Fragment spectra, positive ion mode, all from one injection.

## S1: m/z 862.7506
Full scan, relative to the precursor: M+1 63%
93.0698 = 1278 = C7H9+; 95.0854 = 3179 = C7H11+; 109.1011 = 1975 = C8H13+; 121.1011 = 1807 = C9H13+; 135.1168 = 1971 = C10H15+; 149.1325 = 1346 = C11H17+; 163.1481 = 1014 = C12H19+; 235.2057 = 1046 = C16H27O+; 243.2108 = 2324 = C18H27+; 261.2216 = 5381 = C18H29O+; 311.2585 = 1420 = C19H35O3+; 317.2478 = 1366 = C21H33O2+; 545.4575 = 8120 = C35H61O4+; 547.4733 = 4497 = C35H63O4+; 549.4887 = 6919 = C35H65O4+; 571.4733 = 5405; 573.4890 = 10000 = C37H65O4+; 575.5042 = 4192 = C37H67O4+; 599.5045 = 2625; 601.5216 = 1063 = C39H69O4+; 809.7039 = 2773 = C53H93O5+ loss of 2 H2O + NH3; 827.7139 = 8433 = C53H95O6+ loss of H2O + NH3
Interpretation: C53H100NO7+; most likely C53H96O7 as [M+NH4]+. No structure assigned. Class: Glycerolipids. It comes off at 10.0 min. Energy setting: 35.

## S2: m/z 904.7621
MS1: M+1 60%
93.0699 = 1102 = C7H9+; 95.0856 = 1758 = C7H11+; 109.1012 = 1371 = C8H13+; 121.1013 = 1520 = C9H13+; 135.1169 = 1002 = C10H15+; 149.1328 = 792 = C11H17+; 243.2114 = 756 = C18H27+; 261.2220 = 1301 = C18H29O+; 277.2170 = 1458 = C18H29O2+; 293.2118 = 10000 = C18H29O3+; 571.4734 = 1188 = C37H63O4+; 573.4888 = 974 = C37H65O4+; 575.5050 = 5674 = C37H67O4+; 577.5207 = 4189 = C37H69O4+; 587.4678 = 1362 = C37H63O5+; 589.4854 = 896 = C37H65O5+; 599.5046 = 936 = C39H67O4+; 605.4792 = 4270 = C37H65O6+; 613.4839 = 1255; 615.4994 = 1324 = C39H67O5+; 631.4950 = 5996 = C39H67O6+; 853.7296 = 1199
Interpretation: Tentative composition C55H102NO8+. It comes off at 10.1 min. Energy setting: 35.

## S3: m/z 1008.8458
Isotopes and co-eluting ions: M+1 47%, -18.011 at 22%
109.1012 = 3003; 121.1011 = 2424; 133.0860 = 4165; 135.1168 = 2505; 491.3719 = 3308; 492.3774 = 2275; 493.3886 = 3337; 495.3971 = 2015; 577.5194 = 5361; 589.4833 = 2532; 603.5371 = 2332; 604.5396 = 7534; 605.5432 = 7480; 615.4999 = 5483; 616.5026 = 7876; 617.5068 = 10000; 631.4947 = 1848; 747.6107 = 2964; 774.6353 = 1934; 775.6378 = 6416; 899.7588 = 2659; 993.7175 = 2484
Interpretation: Small ions: 135.1168 C10H15+, 121.1011 C9H13+, 109.1012 C8H13+. It comes off at 10.1 min. Energy setting: 35.

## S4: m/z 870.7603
93.0698 = 2337 = C7H9+; 95.0855 = 3151 = C7H11+; 107.0854 = 1720 = C8H11+; 121.1012 = 2511 = C9H13+; 123.1168 = 1280 = C9H15+; 135.1168 = 2191 = C10H15+; 149.1325 = 1661 = C11H17+; 243.2110 = 2161 = C18H27+; 261.2214 = 5157 = C18H29O+; 311.2579 = 1141 = C19H35O3+; 317.2477 = 1477 = C21H33O2+; 571.4733 = 8765 = C37H63O4+; 573.4900 = 2042 = C37H65O4+; 575.5048 = 9036 = C37H67O4+; 576.5070 = 1911; 588.4709 = 1476; 597.4900 = 2536 = C39H65O4+; 599.5050 = 8481 = C39H67O4+; 614.4870 = 1424; 616.5026 = 1979; 835.7212 = 1218 = C55H95O5+ loss of H2O + NH3; 853.7291 = 10000 = C55H97O6+ loss of NH3
Interpretation: C55H100NO6+; most likely C55H96O6 as [M+NH4]+. No structure assigned. This scan alone may not settle the call. The spectrum may be mixed. It comes off at 10.1 min. Energy setting: 35.

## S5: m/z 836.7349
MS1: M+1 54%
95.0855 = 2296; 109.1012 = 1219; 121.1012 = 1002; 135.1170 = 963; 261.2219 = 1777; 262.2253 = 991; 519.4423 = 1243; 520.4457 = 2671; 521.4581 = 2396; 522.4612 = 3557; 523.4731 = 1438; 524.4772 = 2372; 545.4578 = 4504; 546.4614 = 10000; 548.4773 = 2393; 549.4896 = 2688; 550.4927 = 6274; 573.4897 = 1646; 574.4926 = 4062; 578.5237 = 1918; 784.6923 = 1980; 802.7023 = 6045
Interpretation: The ion is C51H98NO7+. It comes off at 10.0 min. Energy setting: 35.

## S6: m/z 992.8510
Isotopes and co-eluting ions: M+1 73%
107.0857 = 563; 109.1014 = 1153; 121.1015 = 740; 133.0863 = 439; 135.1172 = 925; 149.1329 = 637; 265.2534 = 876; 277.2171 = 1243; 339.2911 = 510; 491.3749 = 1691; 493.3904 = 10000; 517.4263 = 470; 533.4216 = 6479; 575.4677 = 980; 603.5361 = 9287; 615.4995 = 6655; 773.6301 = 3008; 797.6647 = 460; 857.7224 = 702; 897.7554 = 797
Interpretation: Small ions: 149.1329 C11H17+, 135.1172 C10H15+, 121.1015 C9H13+, 109.1014 C8H13+, 107.0857 C8H11+. It comes off at 10.1 min. Energy setting: 35.

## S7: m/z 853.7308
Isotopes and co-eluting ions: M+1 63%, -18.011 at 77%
93.0698 = 818 = C7H9+; 95.0855 = 1622 = C7H11+; 107.0854 = 529 = C8H11+; 109.1012 = 972 = C8H13+; 121.1012 = 853 = C9H13+; 135.1170 = 722 = C10H15+; 243.2111 = 587 = C18H27+; 261.2218 = 1306 = C18H29O+; 277.2166 = 916 = C18H29O2+; 523.4732 = 1956 = C33H63O4+; 524.4772 = 3708; 546.4612 = 1042; 562.4562 = 1569; 571.4736 = 1608 = C37H63O4+; 573.4892 = 527 = C37H65O4+; 574.4926 = 638; 575.5056 = 590 = C37H67O4+; 589.4846 = 633 = C37H65O5+; 590.4881 = 1257 = C37H66O5+•; 597.4884 = 821 = C39H65O4+; 599.5051 = 1962 = C39H67O4+; 853.7299 = 10000 = C55H97O6+ precursor
Interpretation: Tentative composition C55H97O6+. This scan alone may not settle the call. It comes off at 10.1 min. Energy setting: 35.

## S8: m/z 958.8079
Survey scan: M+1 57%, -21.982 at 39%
97.1011 = 821 = C7H13+; 107.0854 = 876 = C8H11+; 109.1012 = 1003 = C8H13+; 121.1013 = 977 = C9H13+; 135.1169 = 1003 = C10H15+; 149.1326 = 825 = C11H17+; 259.2054 = 898 = C18H27O+; 261.2208 = 724 = C18H29O+; 277.2169 = 3630 = C18H29O2+; 293.2114 = 2781 = C18H29O3+; 339.2901 = 1417 = C21H39O3+; 597.4890 = 1643 = C39H65O4+; 599.5033 = 1304 = C39H67O4+; 601.5199 = 10000 = C39H69O4+; 603.5356 = 3223 = C39H71O4+; 613.4835 = 7900 = C39H65O5+; 615.4991 = 6206 = C39H67O5+; 631.4938 = 6650 = C39H67O6+; 641.5162 = 1455 = C41H69O5+; 879.7429 = 1256 = C57H99O6+ loss of C2H9NO2; 895.7384 = 789 = C57H99O7+ loss of C2H9NO; 940.8002 = 833 = C59H106NO7+ loss of H2O
Interpretation: C59H108NO8+; most likely C59H104O8 as [M+NH4]+. No structure assigned. It comes off at 10.1 min. Energy setting: 35.

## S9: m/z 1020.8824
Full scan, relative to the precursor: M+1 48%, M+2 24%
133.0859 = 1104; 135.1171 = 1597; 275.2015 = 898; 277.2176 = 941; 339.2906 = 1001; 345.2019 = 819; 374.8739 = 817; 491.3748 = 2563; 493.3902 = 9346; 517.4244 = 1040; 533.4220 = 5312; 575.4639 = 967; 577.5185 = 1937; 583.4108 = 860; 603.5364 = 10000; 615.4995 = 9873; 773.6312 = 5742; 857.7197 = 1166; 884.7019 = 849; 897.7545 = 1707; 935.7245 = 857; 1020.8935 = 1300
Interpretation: Small ions: 135.1171 C10H15+. It comes off at 10.0 min. Energy setting: 35.

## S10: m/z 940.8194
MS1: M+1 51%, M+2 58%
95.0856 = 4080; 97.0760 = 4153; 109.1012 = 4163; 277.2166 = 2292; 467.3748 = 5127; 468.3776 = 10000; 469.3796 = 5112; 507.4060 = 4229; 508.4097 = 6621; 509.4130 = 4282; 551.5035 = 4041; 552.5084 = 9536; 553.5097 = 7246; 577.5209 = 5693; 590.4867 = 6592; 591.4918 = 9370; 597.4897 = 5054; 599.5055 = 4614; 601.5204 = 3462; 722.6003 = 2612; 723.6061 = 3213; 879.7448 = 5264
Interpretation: Small ions: 109.1012 C8H13+, 97.0760 C5H9N2+, 95.0856 C7H11+. It comes off at 10.0 min. Energy setting: 35.

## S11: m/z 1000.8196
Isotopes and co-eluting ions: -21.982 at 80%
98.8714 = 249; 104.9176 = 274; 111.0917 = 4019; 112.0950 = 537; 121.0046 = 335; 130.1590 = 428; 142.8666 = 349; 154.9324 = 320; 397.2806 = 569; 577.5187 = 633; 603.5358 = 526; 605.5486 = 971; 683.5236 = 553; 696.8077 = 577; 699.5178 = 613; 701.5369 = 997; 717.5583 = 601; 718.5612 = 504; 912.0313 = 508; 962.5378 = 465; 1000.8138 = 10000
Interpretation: Small ions: 130.1590 C8H20N+, 111.0917 C6H11N2+. It comes off at 10.1 min. Energy setting: 35.

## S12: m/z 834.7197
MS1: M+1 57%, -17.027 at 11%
95.0856 = 1310 = C7H11+; 109.1012 = 1042 = C8H13+; 121.1013 = 843 = C9H13+; 125.0962 = 555 = C8H13O+; 135.1170 = 862 = C10H15+; 153.1275 = 500 = C10H17O+; 155.1069 = 873 = C9H15O2+; 223.2061 = 627 = C15H27O+; 251.2011 = 1198 = C16H27O2+; 277.2168 = 569 = C18H29O2+; 279.2324 = 733 = C18H31O2+; 521.4582 = 2881 = C33H61O4+; 535.4374 = 4668 = C33H59O5+; 545.4577 = 667 = C35H61O4+; 547.4731 = 870 = C35H63O4+; 549.4893 = 3196 = C35H65O4+; 561.4526 = 10000 = C35H61O5+; 563.4681 = 4231 = C35H63O5+; 577.5204 = 1149 = C37H69O4+; 589.4843 = 4287 = C37H65O5+; 591.4995 = 1106 = C37H67O5+; 617.5151 = 2018 = C39H69O5+
Interpretation: Tentative composition C51H96NO7+. It comes off at 10.1 min. Energy setting: 35.

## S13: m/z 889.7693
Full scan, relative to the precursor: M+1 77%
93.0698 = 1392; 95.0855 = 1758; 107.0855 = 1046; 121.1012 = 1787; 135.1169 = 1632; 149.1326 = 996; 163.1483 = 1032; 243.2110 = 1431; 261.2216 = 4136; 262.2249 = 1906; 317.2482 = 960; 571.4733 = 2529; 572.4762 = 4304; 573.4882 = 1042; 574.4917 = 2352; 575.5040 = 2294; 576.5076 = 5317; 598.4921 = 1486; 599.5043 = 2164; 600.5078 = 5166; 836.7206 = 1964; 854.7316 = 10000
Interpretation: The ion is C55H102NO7+. The selected precursor is its M+1 isotope peak. It comes off at 10.1 min. Energy setting: 35.

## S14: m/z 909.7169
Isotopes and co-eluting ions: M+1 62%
95.0856 = 493 = C7H11+; 109.1012 = 323 = C8H13+; 333.2048 = 564; 575.5049 = 417 = C37H67O4+; 577.5197 = 859 = C37H69O4+; 578.5236 = 1304; 579.5273 = 509; 580.5312 = 347; 591.4960 = 657; 592.5018 = 1049; 597.4865 = 327; 617.5129 = 812; 618.5175 = 1422; 627.4609 = 587; 653.4769 = 689 = C39H66NaO6+; 656.4996 = 554; 739.5869 = 295; 740.5948 = 441; 769.5969 = 721; 821.6283 = 5493 = C50H86NaO7+ loss of C5H12O; 891.7064 = 2915 = C55H96NaO7+ loss of H2O; 909.7163 = 10000 = C55H98NaO8+ precursor
Interpretation: Tentative composition C55H98NaO8+. It comes off at 10.0 min. Energy setting: 35.

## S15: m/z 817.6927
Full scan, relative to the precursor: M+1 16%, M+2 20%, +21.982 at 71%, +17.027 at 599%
89.0596 = 2141; 95.0855 = 924 = C7H11+; 109.1011 = 887 = C8H13+; 133.0859 = 1666; 133.1009 = 670; 135.1168 = 641 = C10H15+; 177.1123 = 669; 179.1431 = 639 = C12H19O+; 184.0735 = 2646 = C9H12O4+•; 223.2056 = 620 = C15H27O+; 277.2166 = 3428 = C18H29O2+; 295.2273 = 745 = C18H31O3+; 351.2545 = 1131 = C21H35O4+; 521.4576 = 1047 = C33H61O4+; 523.4739 = 2664 = C33H63O4+; 535.4370 = 1619 = C33H59O5+; 549.4894 = 1730 = C35H65O4+; 561.4525 = 10000 = C35H61O5+; 563.4677 = 1232 = C35H63O5+; 589.4840 = 6694 = C37H65O5+; 617.5137 = 966 = C39H69O5+; 800.6190 = 1407
Interpretation: Tentative composition C51H93O7+. It comes off at 10.1 min. Energy setting: 35.

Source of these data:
Source: Homo sapiens
Instrument: Obitrap ID-X Tribrid
Sample metadata: time: 2-10 days (fresh, pre-placement); decomposition stage: Fresh; material: tibial bone; method: reversed-phase C18, positive ESI, lipidomics; clinical group: deceased body donor
Project: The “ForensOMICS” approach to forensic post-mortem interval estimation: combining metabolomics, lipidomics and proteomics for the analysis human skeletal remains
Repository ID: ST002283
